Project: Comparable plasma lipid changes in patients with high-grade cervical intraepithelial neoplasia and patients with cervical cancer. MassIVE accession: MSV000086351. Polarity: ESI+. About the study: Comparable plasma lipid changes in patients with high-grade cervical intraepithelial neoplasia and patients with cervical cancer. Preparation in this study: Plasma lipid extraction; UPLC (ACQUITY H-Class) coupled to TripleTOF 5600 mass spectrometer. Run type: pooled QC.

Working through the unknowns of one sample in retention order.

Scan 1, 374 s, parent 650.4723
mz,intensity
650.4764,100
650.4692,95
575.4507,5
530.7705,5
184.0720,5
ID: C34H69NO8P+; most likely C34H68NO8P as [M+H]+. No structure assigned.

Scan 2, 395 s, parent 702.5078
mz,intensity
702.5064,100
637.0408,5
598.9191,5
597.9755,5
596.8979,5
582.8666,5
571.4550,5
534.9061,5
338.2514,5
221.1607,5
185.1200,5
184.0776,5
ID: Ion formula probably C38H73NO8P+.

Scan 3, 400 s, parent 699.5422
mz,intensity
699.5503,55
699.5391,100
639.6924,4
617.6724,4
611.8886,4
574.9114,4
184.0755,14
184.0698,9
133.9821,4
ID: Likely the lipid SM 34:3;O2 (C39H75N2O6P, [M+H]+).
